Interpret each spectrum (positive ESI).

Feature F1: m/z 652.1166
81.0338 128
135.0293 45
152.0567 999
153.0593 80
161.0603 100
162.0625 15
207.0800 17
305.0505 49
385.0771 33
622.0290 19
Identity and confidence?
Tentatively Cc1cn(C2CC(O)C(COP(=O)(O)OC3CC(n4cnc5c(=O)[nH]c(N)nc54)OC3COP(=O)(O)O)O2)c(=O)[nH]c1=O or a related isomer (C20H27N7O14P2, [M+H]+). Class: Pyrimidine nucleotides. RT = 2.3 min.
Assigned peaks: 152.0567: C5H6N5O+; 135.0293: C4H7O5+; 81.0338: C5H5O+
Candidates for C20H27N7O14P2 [M+H]+, with the chance of each: 42% Cc1cn(C2CC(O)C(COP(=O)(O)OC3CC(n4cnc5c(=O)[nH]c(N)nc54)OC3COP(=O)(O)O)O2)c(=O)[nH]c1=O; 18% Cc1cn(C2CC(OP(=O)(O)OCC3OC(n4cnc5c(=O)[nH]c(N)nc54)CC3O)C(COP(=O)(O)O)O2)c(=O)[nH]c1=O; 3% Cc1cn(C2CC(OP(=O)(O)O)C(COP(=O)(O)O)(CC3OC(n4cnc5c(=O)[nH]c(N)nc54)CC3O)O2)c(=O)[nH]c1=O; 37% not listed

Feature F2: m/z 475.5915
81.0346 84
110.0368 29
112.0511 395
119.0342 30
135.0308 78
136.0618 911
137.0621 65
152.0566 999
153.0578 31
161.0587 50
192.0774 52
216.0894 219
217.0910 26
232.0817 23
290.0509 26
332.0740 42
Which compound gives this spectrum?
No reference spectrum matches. No confident formula. By mass alone: 136.0618 C5H6N5+, 135.0308 C5H3N4O+, 112.0511 C4H6N3O+. Commonly read as 136.0618 (protonated adenine), though other structures fit. RT = 2.8 min

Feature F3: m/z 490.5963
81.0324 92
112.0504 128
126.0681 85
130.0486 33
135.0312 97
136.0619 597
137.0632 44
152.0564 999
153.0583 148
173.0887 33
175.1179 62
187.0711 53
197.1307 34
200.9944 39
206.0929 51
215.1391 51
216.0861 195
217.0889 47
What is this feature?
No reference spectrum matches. No confident formula. By mass alone: 136.0619 C5H6N5+, 112.0504 C4H6N3O+. Commonly read as 136.0619 (protonated adenine), though other structures fit. RT = 2.9 min

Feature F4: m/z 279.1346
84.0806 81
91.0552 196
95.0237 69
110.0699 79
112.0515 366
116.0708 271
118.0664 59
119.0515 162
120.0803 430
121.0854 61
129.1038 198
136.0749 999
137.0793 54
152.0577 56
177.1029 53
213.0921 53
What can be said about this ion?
Tentatively tyrosyl-proline, NC(Cc1ccc(O)cc1)C(=O)N1CCCC1C(=O)O or a related isomer (C14H18N2O4, [M+H]+). RT = 2.9 min

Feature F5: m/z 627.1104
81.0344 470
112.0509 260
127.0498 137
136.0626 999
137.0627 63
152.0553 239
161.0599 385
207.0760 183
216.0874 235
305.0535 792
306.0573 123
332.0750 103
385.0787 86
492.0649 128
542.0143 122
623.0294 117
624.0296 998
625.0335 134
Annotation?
Tentatively Cc1cn(C2CC(O)C(COP(=O)(O)OC3OC(n4cc(C)c(=O)[nH]c4=O)CC3COP(=O)(O)O)O2)c(=O)[nH]c1=O or a related isomer (C20H28N4O15P2, [M+H]+). RT = 2.9 min.
Assigned peaks: 305.0535: C10H14N2O7P+; 216.0874: C9H14NO5+; 207.0760: C10H11N2O3+; 152.0553: C4H10NO5+; 136.0626: C7H8N2O+•; 127.0498: C5H7N2O2+; 112.0509: C4H6N3O+; 81.0344: C5H5O+
Candidates for C20H28N4O15P2 [M+H]+, with the chance of each: 30% Cc1cn(C2CC(O)C(COP(=O)(O)OC3CC(n4cc(C)c(=O)[nH]c4=O)OC3COP(=O)(O)O)O2)c(=O)[nH]c1=O; 14% Cc1cn(C2CC(OP(=O)(O)O)C(COP(=O)(O)OC3CC(n4cc(C)c(=O)[nH]c4=O)OC3CO)O2)c(=O)[nH]c1=O; 8% Cc1cn(C2CC(O)C(COP(=O)(O)OP(=O)(O)OCC3OC(n4cc(C)c(=O)[nH]c4=O)CC3O)O2)c(=O)[nH]c1=O; 6% Cc1cn(C2CC(O)C(COP(=O)(O)OC3OC(n4cc(C)c(=O)[nH]c4=O)CC3COP(=O)(O)O)O2)c(=O)[nH]c1=O; 42% not listed

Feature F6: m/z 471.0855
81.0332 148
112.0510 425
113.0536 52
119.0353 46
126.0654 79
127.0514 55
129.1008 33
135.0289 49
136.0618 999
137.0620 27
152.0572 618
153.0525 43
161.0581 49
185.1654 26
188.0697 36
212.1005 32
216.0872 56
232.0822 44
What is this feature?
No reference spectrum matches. No confident formula. By mass alone: 136.0618 C5H6N5+, 112.0510 C4H6N3O+, 81.0332 C5H5O+. Commonly read as 136.0618 (protonated adenine), though other structures fit. RT = 2.9 min

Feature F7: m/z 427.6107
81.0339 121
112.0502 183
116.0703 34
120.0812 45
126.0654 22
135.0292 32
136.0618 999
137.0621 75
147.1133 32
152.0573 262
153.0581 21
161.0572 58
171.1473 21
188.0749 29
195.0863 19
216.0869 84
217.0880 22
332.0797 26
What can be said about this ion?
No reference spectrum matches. No confident formula. By mass alone: 136.0618 C5H6N5+, 112.0502 C4H6N3O+, 81.0339 C5H5O+. Commonly read as 136.0618 (protonated adenine), though other structures fit. RT = 3.0 min

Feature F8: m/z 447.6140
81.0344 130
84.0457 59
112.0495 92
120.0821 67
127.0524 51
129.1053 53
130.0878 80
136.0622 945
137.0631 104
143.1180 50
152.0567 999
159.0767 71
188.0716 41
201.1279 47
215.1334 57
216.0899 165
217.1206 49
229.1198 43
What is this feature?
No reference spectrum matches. No confident formula. By mass alone: 159.0767 C6H11N2O3+, 143.1180 C7H15N2O+, 136.0622 C5H6N5+. Commonly read as 136.0622 (protonated adenine), though other structures fit. RT = 3.0 min

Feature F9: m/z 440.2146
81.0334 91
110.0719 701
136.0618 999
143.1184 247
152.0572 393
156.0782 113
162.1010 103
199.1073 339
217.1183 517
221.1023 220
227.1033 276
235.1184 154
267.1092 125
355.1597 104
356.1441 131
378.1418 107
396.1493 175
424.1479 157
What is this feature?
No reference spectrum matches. Candidate ion formulas, none certain: C19H30N5O7+ 0.08. By mass alone: 143.1184 C7H15N2O+, 136.0618 C5H6N5+, 110.0719 C5H8N3+, 81.0334 C5H5O+. Commonly read as 136.0618 (protonated adenine), 110.0719 (histidine immonium), though other structures fit. RT = 3.0 min

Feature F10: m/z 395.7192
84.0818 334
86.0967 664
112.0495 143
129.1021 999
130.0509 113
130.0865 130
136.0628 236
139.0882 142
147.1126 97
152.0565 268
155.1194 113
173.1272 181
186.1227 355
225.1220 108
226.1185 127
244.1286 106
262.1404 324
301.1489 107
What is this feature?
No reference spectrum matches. No confident formula. By mass alone: 147.1126 C6H15N2O2+, 130.0865 C6H12NO2+, 129.1021 C6H13N2O+, 86.0967 C5H12N+. Commonly read as 86.0967 (leucine or isoleucine immonium), though other structures fit. RT = 3.0 min

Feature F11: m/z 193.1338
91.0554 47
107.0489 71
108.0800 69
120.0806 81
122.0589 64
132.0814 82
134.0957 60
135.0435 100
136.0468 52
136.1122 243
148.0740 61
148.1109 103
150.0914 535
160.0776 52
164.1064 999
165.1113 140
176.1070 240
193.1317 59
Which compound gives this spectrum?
Ion formula probably C11H17N2O+. The call may need more than this one scan. RT = 3.0 min.
Assigned peaks: 193.1317: C11H17N2O+ (precursor); 176.1070: C11H14NO+; 164.1064: C10H14NO+; 150.0914: C9H12NO+; 136.1122: C9H14N+; 134.0957: C9H12N+; 132.0814: C9H10N+; 120.0806: C8H10N+; 108.0800: C7H10N+; 107.0489: C7H7O+

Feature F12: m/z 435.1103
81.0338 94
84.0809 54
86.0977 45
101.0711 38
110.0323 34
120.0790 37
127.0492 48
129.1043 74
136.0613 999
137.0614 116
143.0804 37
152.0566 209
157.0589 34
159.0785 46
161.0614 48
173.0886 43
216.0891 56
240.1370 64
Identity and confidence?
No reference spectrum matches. No confident formula. By mass alone: 84.0809 C5H10N+, 81.0338 C5H5O+. RT = 3.1 min

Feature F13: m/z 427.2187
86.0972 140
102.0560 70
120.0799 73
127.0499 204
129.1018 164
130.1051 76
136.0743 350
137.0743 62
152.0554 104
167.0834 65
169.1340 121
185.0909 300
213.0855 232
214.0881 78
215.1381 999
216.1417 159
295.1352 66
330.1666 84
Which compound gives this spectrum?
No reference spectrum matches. No confident formula. By mass alone: 169.1340 C9H17N2O+, 127.0499 C5H7N2O2+. RT = 3.2 min

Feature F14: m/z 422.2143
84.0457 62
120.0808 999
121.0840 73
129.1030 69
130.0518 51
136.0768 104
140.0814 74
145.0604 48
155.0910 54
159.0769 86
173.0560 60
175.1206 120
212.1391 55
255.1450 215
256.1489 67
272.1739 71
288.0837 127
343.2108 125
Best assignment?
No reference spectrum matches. No confident formula. By mass alone: 173.0560 C6H9N2O4+, 159.0769 C6H11N2O3+, 129.1030 C6H13N2O+, 120.0808 C8H10N+. Commonly read as 120.0808 (phenylalanine immonium), though other structures fit. RT = 3.2 min

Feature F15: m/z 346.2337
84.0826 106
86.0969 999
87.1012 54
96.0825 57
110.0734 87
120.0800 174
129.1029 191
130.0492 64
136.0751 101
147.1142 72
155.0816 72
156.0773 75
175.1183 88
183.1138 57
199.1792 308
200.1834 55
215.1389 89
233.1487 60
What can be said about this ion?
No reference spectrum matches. No confident formula. By mass alone: 156.0773 C6H10N3O2+, 155.0816 C7H11N2O2+, 129.1029 C6H13N2O+, 86.0969 C5H12N+. Commonly read as 86.0969 (leucine or isoleucine immonium), though other structures fit. RT = 3.4 min

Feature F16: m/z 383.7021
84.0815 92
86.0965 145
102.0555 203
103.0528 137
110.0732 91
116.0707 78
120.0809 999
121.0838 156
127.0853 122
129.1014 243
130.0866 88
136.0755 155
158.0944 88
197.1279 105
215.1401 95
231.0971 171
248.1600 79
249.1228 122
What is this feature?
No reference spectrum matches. No confident formula. By mass alone: 136.0755 C8H10NO+, 130.0866 C6H12NO2+, 120.0809 C8H10N+, 116.0707 C5H10NO2+, 102.0555 C4H8NO2+, 86.0965 C5H12N+. Commonly read as 136.0755 (tyrosine immonium), 120.0809 (phenylalanine immonium), though other structures fit. RT = 3.4 min

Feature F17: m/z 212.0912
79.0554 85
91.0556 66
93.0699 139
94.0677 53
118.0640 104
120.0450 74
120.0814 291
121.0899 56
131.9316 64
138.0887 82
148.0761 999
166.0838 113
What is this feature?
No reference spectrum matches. Candidate ion formulas, none certain: C10H14NO4+ 0.56. The first would be C10H13NO4 as [M+H]+. Under C10H14NO4+: assigned ions: 148.0761 C9H10NO+, 120.0814 C8H10N+, 120.0450 C7H6NO+, 93.0699 C7H9+, 79.0554 C6H7+. Losses from the precursor: CH2O2 + H2O to 148.0761. RT = 3.6 min

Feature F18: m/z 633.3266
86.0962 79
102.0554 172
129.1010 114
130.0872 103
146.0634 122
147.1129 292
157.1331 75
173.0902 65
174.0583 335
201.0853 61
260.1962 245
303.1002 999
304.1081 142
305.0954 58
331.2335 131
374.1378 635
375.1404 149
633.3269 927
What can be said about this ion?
Ion C27H49N6O9S+, likely [M+H]+ of C27H48N6O9S; structure open. RT = 3.8 min.
Assigned peaks: 633.3269: C27H49N6O9S+ (precursor); 374.1378: C15H24N3O6S+; 305.0954: C15H17N2O3S+; 174.0583: C7H12NO2S+; 157.1331: C8H17N2O+; 147.1129: C6H15N2O2+; 146.0634: C6H12NOS+; 130.0872: C6H12NO2+; 102.0554: C4H8NO2+; 86.0962: C5H12N+

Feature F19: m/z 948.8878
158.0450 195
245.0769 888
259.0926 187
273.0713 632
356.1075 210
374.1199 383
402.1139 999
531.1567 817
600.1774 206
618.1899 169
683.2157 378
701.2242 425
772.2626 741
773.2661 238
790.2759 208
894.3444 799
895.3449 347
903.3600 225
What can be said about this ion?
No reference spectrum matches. No confident formula. By mass alone: 158.0450 C6H8NO4+. RT = 4.0 min

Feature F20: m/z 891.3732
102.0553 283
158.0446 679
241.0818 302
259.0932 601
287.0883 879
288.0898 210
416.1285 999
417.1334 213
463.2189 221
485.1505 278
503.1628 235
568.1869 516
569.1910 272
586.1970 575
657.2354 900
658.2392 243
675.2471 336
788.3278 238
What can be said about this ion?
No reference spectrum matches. No confident formula. By mass alone: 102.0553 C4H8NO2+. RT = 4.0 min

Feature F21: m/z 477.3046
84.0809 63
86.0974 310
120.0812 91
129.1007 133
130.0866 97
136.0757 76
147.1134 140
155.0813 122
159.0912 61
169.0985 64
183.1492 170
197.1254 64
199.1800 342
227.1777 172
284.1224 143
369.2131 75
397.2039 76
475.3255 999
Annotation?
Ion C23H42N4NaO5+, likely [M+Na]+ of C23H42N4O5; structure open. Class: Polypeptides. Another ion of the same compound would help confirm this. RT = 4.2 min.
Assigned peaks: 369.2131: C17H29N4O5+; 284.1224: C10H19N3NaO5+; 199.1800: C11H23N2O+; 197.1254: C5H17N4O4+; 183.1492: C10H19N2O+; 159.0912: C10H11N2+; 155.0813: C7H11N2O2+; 147.1134: C6H15N2O2+; 136.0757: C8H10NO+; 130.0866: C6H12NO2+; 120.0812: C8H10N+; 86.0974: C5H12N+; 84.0809: C5H10N+

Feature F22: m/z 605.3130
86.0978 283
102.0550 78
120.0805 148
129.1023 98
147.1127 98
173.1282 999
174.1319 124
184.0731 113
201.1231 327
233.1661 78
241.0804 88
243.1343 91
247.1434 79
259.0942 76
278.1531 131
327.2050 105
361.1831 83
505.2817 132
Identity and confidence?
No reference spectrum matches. No confident formula. By mass alone: 147.1127 C6H15N2O2+, 129.1023 C6H13N2O+, 120.0805 C8H10N+, 102.0550 C4H8NO2+. RT = 4.5 min

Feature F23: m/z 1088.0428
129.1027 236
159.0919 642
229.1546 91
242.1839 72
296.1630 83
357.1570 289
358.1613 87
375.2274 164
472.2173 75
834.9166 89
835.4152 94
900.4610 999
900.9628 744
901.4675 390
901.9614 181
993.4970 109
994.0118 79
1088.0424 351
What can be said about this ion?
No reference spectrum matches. No confident formula. By mass alone: 159.0919 C10H11N2+, 129.1027 C6H13N2O+. Commonly read as 159.0919 (tryptophan immonium), though other structures fit. RT = 4.6 min

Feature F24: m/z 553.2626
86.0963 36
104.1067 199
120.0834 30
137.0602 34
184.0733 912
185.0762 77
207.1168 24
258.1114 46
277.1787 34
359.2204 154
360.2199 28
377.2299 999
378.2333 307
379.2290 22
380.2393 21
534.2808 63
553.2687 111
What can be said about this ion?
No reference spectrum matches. No confident formula. Losses from the precursor: C6H8O6 to 377.2299. By mass alone: 104.1067 C5H14NO+. Commonly read as 104.1067 (choline), though other structures fit. RT = 4.9 min

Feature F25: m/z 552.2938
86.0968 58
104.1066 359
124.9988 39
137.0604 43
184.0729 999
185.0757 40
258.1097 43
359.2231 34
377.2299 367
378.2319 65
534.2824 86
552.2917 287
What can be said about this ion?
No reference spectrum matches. No confident formula. By mass alone: 104.1066 C5H14NO+, 86.0968 C5H12N+. Commonly read as 104.1066 (choline), though other structures fit. RT = 4.9 min

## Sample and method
Organism or sample type: Kyphosus hawaiiensis
Mass spectrometer: maXis
Preparation in this study: Gut section extracts analysed by untargeted LC-MS/MS on a maXis qTOF instrument; extraction blanks included.
Treatment: mixed Sargassum and Gracilaria diet
Setting: farmed
Material: pyloric caeca
Data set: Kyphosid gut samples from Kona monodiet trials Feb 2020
